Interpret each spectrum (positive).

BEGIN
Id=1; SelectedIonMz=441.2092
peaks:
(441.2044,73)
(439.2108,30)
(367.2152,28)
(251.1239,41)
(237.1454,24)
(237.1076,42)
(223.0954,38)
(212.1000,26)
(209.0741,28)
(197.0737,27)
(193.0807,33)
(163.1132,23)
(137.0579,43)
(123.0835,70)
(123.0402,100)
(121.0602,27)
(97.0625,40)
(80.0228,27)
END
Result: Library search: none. No formula scored well. Eluted at 598 s.

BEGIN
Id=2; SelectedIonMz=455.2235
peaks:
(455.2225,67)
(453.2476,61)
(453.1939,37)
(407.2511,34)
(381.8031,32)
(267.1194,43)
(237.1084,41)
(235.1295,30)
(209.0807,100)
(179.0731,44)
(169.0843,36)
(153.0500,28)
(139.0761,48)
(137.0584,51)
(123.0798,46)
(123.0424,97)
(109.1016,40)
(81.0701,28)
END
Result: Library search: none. No formula scored well. Fragments with one fitting formula: 109.1016 C8H13+, 81.0701 C6H9+. Eluted at 550 s.

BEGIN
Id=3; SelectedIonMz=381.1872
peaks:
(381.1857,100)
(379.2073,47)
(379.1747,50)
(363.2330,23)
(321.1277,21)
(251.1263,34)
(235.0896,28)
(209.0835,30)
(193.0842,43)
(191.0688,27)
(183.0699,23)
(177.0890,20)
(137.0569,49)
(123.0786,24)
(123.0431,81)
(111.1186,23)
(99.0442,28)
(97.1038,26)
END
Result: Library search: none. No formula scored well. Eluted at 525 s.

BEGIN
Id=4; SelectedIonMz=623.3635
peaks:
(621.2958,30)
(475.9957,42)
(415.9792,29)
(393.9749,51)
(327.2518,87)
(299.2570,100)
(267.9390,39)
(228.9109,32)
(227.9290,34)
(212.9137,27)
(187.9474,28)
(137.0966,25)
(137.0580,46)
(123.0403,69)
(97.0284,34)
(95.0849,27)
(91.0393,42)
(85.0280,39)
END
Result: Ion formula probably C30H55O13+. Eluted at 531 s.

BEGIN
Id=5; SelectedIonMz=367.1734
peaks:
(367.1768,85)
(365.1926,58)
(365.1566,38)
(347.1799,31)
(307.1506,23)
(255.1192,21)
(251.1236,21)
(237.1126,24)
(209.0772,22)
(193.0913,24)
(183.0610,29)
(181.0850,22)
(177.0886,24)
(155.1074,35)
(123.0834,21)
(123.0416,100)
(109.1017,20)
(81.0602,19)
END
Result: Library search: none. No formula scored well. Losses from the precursor: C2H4O2 to 307.1506. Fragments with one fitting formula: 155.1074 C9H15O2+, 109.1017 C8H13+. Eluted at 601 s.

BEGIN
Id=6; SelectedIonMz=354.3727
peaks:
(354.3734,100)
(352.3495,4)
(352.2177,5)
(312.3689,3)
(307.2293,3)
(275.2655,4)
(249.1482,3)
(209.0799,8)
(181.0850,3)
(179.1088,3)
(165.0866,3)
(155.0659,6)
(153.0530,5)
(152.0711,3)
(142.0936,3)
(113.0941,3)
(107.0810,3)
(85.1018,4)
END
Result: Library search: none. No formula scored well. Fragments with one fitting formula: 107.0810 C3H11N2O2+, 85.1018 C6H13+. Eluted at 544 s.

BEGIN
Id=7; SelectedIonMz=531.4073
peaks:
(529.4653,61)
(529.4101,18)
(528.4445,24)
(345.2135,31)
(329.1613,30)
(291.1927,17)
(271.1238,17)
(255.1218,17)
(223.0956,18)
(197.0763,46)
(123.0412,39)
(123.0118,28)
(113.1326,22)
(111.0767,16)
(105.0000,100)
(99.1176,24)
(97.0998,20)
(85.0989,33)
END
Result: Ion formula probably C30H59O5S+. Eluted at 536 s.

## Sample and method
Organism: Eggerthella lenta
MS platform: maXis
Preparation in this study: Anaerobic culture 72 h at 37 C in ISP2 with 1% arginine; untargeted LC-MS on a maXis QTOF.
Run details: time: 72 h; strain: 1356FAA; medium: ISP2 with 1% arginine; method: maXis; setting: anaerobic, 37 C
Dataset: UCSF E lenta cultures of 30 isolates
